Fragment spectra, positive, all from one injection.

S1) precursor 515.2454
215.1388 [1.00] "C10H19N2O3+" | 259.0927 [0.70] | 302.1349 [0.56] | 197.1279 [0.41] "C10H17N2O2+" | 241.0816 [0.39] | 243.1340 [0.28] | 186.1228 [0.19] "C8H16N3O2+" | 148.0605 [0.17] | 129.1005 [0.14] | 102.0543 [0.14] "C4H8NO2+" | 277.1049 [0.13] | 155.0807 [0.13] "C7H11N2O2+" | 225.1219 [0.13] "C11H17N2O3+" | 130.0488 [0.11] "C5H8NO3+" | 303.1377 [0.09] | 213.0864 [0.08] | 313.1487 [0.07] | 426.2354 [0.06] "C19H32N5O6+"
Annotation: Tentative composition C21H35N6O9+. tR 49 s.

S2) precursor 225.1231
84.0430 [1.00] "C4H6NO+" | 110.0688 [0.35] | 141.0957 [0.30] | 86.0941 [0.30] | 113.1054 [0.19] "C6H13N2+" | 124.0334 [0.13] | 121.0559 [0.11] | 169.1323 [0.10] "C9H17N2O+" | 142.1086 [0.10] | 111.0518 [0.10] | 83.0546 [0.10] | 197.1350 [0.09] | 152.1054 [0.09] "C9H14NO+" | 158.0127 [0.08] | 122.0326 [0.08] | 220.0827 [0.08] | 95.0465 [0.07] | 140.0438 [0.07]
Annotation: C11H17N2O3+; most likely C11H16N2O3 as [M+H]+. No structure assigned. tR 77 s.

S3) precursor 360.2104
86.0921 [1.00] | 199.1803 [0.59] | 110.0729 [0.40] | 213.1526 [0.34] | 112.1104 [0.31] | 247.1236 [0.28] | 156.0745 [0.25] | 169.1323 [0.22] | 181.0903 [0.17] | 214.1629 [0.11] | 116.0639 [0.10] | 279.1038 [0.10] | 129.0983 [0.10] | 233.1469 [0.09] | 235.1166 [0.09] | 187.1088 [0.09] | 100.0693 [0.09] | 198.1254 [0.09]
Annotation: Composition C16H30N3O6+; not identified further. A better scan would help confirm this. tR 79 s.

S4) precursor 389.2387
129.0998 [1.00] | 171.1115 [0.66] "C8H15N2O2+" | 258.1443 [0.43] "C11H20N3O4+" | 143.1174 [0.26] "C7H15N2O+" | 86.0935 [0.26] | 120.0627 [0.22] | 157.0969 [0.21] "C7H13N2O2+" | 219.1321 [0.21] "C9H19N2O4+" | 201.1231 [0.20] "C9H17N2O3+" | 229.1553 [0.14] "C11H21N2O3+" | 270.1809 [0.09] "C13H24N3O3+" | 211.1092 [0.06] | 131.0807 [0.06] "C5H11N2O2+" | 187.1097 [0.06] | 172.1157 [0.05] | 371.2301 [0.05] "C17H31N4O5+" | 259.1466 [0.05] | 110.0663 [0.04]
Annotation: C17H33N4O6+; most likely C17H32N4O6 as [M+H]+. No structure assigned. Class: Polypeptides. tR 96 s.
Possible structures for C17H32N4O6 [M+H]+ (probability): CC(C)CC(N)C(=O)NCC(=O)NC(C(=O)NC(C(=O)O)C(C)O)C(C)C (in silico) (7%) | CCC(C)C(N)C(=O)NCC(=O)NC(C(=O)NC(C(=O)O)C(C)O)C(C)C (in silico) (6%) | something else (87%)

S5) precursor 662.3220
306.1201 [1.00] | 244.1260 [0.67] | 419.2217 [0.62] | 662.3143 [0.46] | 249.1005 [0.46] "C16H13N2O+" | 391.2016 [0.34] | 215.1407 [0.32] | 244.0939 [0.30] | 419.1470 [0.30] "C14H23N6O9+" | 419.1830 [0.30] | 391.1712 [0.25] | 278.1262 [0.21] "C17H16N3O+" | 306.0676 [0.20] | 216.1490 [0.17] "C13H18N3+" | 420.2194 [0.16] | 203.0895 [0.15] | 391.2404 [0.15] | 373.2120 [0.15]
Annotation: C29H44N9O9+; most likely C29H43N9O9 as [M+H]+. No structure assigned. A better scan would help confirm this. tR 147 s.
Possible structures for C29H43N9O9 [M+H]+ (probability): CC(C)CC(NC(=O)CNC(=O)C(Cc1cnc[nH]1)NC(=O)C1CCC(=O)N1)C(=O)N1CCCC1C(=O)NC(CCC(N)=O)C(=O)O (in silico) (8%) | CCC(C)C(NC(=O)CNC(=O)C(Cc1cnc[nH]1)NC(=O)C1CCC(=O)N1)C(=O)N1CCCC1C(=O)NC(CCC(N)=O)C(=O)O (in silico) (6%) | something else (86%)

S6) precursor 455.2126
215.1371 [1.00] "C10H19N2O3+" | 216.1387 [0.14] | 183.1474 [0.14] "C10H19N2O+" | 167.0829 [0.14] | 181.0953 [0.13] "C9H13N2O2+" | 169.1375 [0.13] | 195.0880 [0.13] | 84.0444 [0.10] "C4H6NO+" | 102.0575 [0.09] | 213.0740 [0.09] "C10H13O5+" | 120.0801 [0.05] "C8H10N+" | 215.0736 [0.04] | 110.0782 [0.04] | 209.0865 [0.04] "C5H13N4O5+" | 211.1561 [0.04] | 129.0586 [0.04] | 227.1259 [0.04] | 292.1370 [0.04]
Annotation: C20H31N4O8+; most likely C20H30N4O8 as [M+H]+. No structure assigned. Class: Polypeptides. A better scan would help confirm this. tR 153 s.
Possible structures for C20H30N4O8 [M+H]+ (probability): CC(C)C(NC(=O)C1CCCN1C(=O)C(CCC(=O)O)NC(=O)C1CCC(=O)N1)C(=O)O (in silico) (20%) | something else (80%)

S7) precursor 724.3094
437.2011 [1.00] | 185.0919 [0.32] "C8H13N2O3+" | 217.0818 [0.32] | 253.1169 [0.23] | 288.1145 [0.23] "C6H18N5O8+" | 438.2097 [0.23] | 508.2312 [0.19] | 314.1514 [0.18] "C22H20NO+" | 724.3130 [0.17] "C31H46N7O13+ precursor" | 332.1601 [0.16] | 167.0813 [0.15] "C8H11N2O2+" | 120.0808 [0.12] "C8H10N+" | 235.1153 [0.11] | 428.2137 [0.10] | 619.2571 [0.09] | 157.0936 [0.09] | 385.1824 [0.09] | 419.1953 [0.09]
Annotation: C31H46N7O13+; most likely C31H45N7O13 as [M+H]+. No structure assigned. Class: Polypeptides. tR 180 s.
Possible structures for C31H45N7O13 [M+H]+ (probability): CC(NC(=O)C(CCC(=O)O)NC(=O)C(N)CO)C(=O)N1CCCC1C(=O)NC(CO)C(=O)NC(Cc1ccccc1)C(=O)NC(CO)C(=O)O (in silico) (16%) | CC(NC(=O)C(CO)NC(=O)C(N)CCC(=O)O)C(=O)N1CCCC1C(=O)NC(CO)C(=O)NC(Cc1ccccc1)C(=O)NC(CO)C(=O)O (in silico) (4%) | something else (80%)

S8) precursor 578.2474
175.0879 [1.00] | 428.2115 [0.69] | 217.1286 [0.65] "C8H17N4O3+" | 127.0844 [0.58] | 331.1602 [0.55] | 183.1478 [0.46] "C10H19N2O+" | 203.0841 [0.43] | 245.1243 [0.39] "C9H17N4O4+" | 429.2161 [0.37] | 314.1709 [0.37] | 110.0690 [0.34] | 120.0793 [0.29] "C8H10N+" | 217.0831 [0.29] | 226.1157 [0.28] "C10H16N3O3+" | 244.1291 [0.24] "C10H18N3O4+" | 211.1427 [0.23] "C11H19N2O2+" | 201.1225 [0.22] "C9H17N2O3+" | 235.1180 [0.22]
Annotation: C23H40N5O10S+; most likely C23H39N5O10S as [M+H]+. No structure assigned. A better scan would help confirm this. tR 186 s.

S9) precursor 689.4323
229.1552 [1.00] "C11H21N2O3+" | 251.1511 [0.50] | 689.4351 [0.37] "C34H57N8O7+ precursor" | 223.1564 [0.36] | 439.2919 [0.25] | 461.2879 [0.17] | 230.1586 [0.12] | 110.0703 [0.11] "C5H8N3+" | 211.1444 [0.10] "C11H19N2O2+" | 183.1496 [0.09] "C10H19N2O+" | 252.1535 [0.07] | 440.2963 [0.06] | 224.1588 [0.05] | 342.2393 [0.05] | 178.1342 [0.05] | 462.2905 [0.04] | 433.2930 [0.04] | 552.3785 [0.03]
Annotation: [M+H]+ of C34H56N8O7; a weak lead is CC(C)CC(NC(=O)C1CCCN1C(=O)C(CC(C)C)NC(=O)C1CCCN1C(=O)C(CC(C)C)NC(=O)C(N)Cc1cnc[nH]1)C(=O)O or something close to it. tR 263 s.
Possible structures for C34H56N8O7 [M+H]+ (probability): CC(C)CC(NC(=O)C1CCCN1C(=O)C(CC(C)C)NC(=O)C1CCCN1C(=O)C(CC(C)C)NC(=O)C(N)Cc1cnc[nH]1)C(=O)O (31%) | CC(C)CC(N)C(=O)NC(Cc1cnc[nH]1)C(=O)NC(CC(C)C)C(=O)N1CCCC1C(=O)NC(CC(C)C)C(=O)N1CCCC1C(=O)O (4%) | something else (65%)

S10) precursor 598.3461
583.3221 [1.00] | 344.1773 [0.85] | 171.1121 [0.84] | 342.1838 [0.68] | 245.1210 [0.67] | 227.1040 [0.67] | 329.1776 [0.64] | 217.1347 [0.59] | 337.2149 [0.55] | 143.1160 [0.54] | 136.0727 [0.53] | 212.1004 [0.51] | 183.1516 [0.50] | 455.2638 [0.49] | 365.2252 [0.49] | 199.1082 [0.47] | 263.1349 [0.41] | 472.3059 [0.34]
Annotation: Unknown. tR 307 s.

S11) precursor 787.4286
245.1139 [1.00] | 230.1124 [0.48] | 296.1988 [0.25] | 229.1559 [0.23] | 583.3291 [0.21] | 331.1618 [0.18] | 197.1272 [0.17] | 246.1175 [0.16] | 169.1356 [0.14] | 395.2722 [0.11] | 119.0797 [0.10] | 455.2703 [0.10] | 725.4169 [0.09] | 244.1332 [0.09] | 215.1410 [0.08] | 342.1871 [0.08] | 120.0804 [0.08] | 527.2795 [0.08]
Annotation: Fragments with one fitting formula: 120.0804 C8H10N+, 119.0797 C4H11N2O2+. tR 308 s.

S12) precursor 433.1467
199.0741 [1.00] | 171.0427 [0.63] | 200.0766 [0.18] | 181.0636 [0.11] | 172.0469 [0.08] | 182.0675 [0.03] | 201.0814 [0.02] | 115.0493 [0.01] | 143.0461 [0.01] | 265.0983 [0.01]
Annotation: [M+H]+ of C21H24N2O6S, probably CCOc1ccc2ccccc2c1C(=O)NC(C(=O)O)C1NC(C(=O)O)C(C)(C)S1. tR 318 s.
Possible structures for C21H24N2O6S [M+H]+ (probability): CCOc1ccc2ccccc2c1C(=O)NC(C(=O)O)C1NC(C(=O)O)C(C)(C)S1 (70%) | something else (30%)

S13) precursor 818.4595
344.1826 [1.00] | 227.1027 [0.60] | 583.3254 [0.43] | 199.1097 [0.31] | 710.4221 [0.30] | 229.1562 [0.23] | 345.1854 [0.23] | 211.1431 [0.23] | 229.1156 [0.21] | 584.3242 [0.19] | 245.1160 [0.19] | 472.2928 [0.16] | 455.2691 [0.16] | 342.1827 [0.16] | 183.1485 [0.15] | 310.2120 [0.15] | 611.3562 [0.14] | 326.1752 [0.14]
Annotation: Not annotated. tR 355 s.

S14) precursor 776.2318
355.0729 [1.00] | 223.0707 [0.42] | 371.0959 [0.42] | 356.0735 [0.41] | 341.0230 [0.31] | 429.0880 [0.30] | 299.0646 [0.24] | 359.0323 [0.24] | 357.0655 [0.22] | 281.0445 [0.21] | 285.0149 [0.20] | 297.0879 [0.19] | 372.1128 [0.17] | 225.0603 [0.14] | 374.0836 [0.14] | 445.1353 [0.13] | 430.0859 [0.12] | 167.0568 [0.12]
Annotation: Reads as siloxane background ion. A better scan would help confirm this. tR 391 s.

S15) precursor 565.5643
310.3089 [1.00] "C20H40NO+" | 282.2772 [0.83] "C18H36NO+" | 299.3055 [0.26] "C18H39N2O+" | 281.2808 [0.19] "C19H37O+" | 327.3422 [0.18] | 311.3134 [0.16] | 176.0698 [0.13] | 283.2837 [0.12] | 90.9717 [0.08] | 309.3145 [0.08] "C21H41O+" | 328.3302 [0.07] | 497.1544 [0.06] | 562.7968 [0.05] | 525.3579 [0.05] | 240.8503 [0.05] | 419.0938 [0.05] | 162.0401 [0.05] | 219.0866 [0.05]
Annotation: [M+H]+ of C36H72N2O2; a weak lead is N-[2-(hexadecanoylamino)ethyl]octadecanamide, CCCCCCCCCCCCCCCCCC(=O)NCCNC(=O)CCCCCCCCCCCCCCC or something close to it. Class: Fatty Acyls. tR 419 s.
Possible structures for C36H72N2O2 [M+H]+ (probability): N-[2-(hexadecanoylamino)ethyl]octadecanamide, CCCCCCCCCCCCCCCCCC(=O)NCCNC(=O)CCCCCCCCCCCCCCC (53%) | something else (47%)

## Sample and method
Organism or sample type: Staphylococcus aureus
Mass spectrometer: impact
Time: 3.00 h
Strain: D592
Medium: CA-MHB
Method: positive polarity, MS2
Study: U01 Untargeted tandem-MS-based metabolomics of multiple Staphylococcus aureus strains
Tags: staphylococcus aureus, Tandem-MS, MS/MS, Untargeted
